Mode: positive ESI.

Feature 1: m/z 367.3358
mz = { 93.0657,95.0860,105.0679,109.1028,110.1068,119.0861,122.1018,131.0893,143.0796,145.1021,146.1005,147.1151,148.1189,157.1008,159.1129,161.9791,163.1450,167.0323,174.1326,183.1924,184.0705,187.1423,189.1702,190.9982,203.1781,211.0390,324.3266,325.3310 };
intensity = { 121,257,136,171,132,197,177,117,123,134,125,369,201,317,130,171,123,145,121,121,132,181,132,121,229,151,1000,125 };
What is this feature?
Small ions: 157.1008 C12H13+, 145.1021 C11H13+, 119.0861 C9H11+, 95.0860 C7H11+. Retention 520 s.

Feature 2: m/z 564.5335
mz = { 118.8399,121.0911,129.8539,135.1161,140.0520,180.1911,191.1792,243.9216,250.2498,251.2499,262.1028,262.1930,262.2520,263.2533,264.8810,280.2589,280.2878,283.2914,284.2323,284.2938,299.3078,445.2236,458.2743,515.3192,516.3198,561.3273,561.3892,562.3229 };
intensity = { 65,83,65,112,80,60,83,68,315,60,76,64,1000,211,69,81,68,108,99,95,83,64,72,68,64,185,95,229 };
label = ["","","","C10H15+","","","C14H23+","","","","","","C18H32N+","","","","","","","C18H38NO+","","","","","","","",""]
Annotation?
Likely formula C36H69NO3 ([M+H]+, ion C36H70NO3+). (p = 0.79). Retention 781 s.

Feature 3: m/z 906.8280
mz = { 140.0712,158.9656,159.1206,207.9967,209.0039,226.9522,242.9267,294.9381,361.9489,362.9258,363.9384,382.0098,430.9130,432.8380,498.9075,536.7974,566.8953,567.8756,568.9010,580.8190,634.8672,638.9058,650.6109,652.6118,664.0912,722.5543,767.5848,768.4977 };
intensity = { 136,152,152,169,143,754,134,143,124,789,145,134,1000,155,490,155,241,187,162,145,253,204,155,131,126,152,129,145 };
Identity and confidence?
Small ions: 140.0712 C7H10NO2+. Retention 793 s.

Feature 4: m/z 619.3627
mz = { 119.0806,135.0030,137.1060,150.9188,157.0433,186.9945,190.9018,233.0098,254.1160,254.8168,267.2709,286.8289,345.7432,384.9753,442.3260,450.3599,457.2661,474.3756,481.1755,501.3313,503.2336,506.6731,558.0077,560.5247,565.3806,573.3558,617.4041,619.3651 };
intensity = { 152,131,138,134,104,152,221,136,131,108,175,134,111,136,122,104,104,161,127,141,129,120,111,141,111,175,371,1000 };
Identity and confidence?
Mass differences fit CH2O2 to 573.3558. Small ions: 119.0806 C4H11N2O2+. Retention 656 s.

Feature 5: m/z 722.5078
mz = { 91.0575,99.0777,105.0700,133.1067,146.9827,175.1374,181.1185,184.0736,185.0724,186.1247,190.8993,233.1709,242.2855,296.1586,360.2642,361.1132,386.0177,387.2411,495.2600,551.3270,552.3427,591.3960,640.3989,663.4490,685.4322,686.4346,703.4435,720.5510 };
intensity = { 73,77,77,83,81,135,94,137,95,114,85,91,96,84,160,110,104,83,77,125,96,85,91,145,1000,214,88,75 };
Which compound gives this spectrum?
Best ion formula, uncertain: C41H73NO7P+. A better scan would help confirm this. Some main peaks are unassigned, so the spectrum may be mixed. Retention 574 s.

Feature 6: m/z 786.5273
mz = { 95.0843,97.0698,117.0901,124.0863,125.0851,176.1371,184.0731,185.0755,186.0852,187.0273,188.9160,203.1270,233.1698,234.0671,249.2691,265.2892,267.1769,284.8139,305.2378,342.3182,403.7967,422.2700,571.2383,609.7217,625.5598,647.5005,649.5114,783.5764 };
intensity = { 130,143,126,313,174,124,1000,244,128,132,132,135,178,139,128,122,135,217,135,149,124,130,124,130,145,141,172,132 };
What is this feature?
Best ion formula, uncertain: C42H77NO10P+. Retention 597 s.

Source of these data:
Organism: Mus musculus
Instrument: maXis
Preparation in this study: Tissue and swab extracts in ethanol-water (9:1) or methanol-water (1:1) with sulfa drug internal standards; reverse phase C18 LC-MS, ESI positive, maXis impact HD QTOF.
Extract: methanol-water (1:1)
Health: healthy
Sex: female
Method: extraction methanol-water (1:1); C18 positive ESI
Genotype: germ free
Dataset: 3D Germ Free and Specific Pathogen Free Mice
Tags: mouse
MassIVE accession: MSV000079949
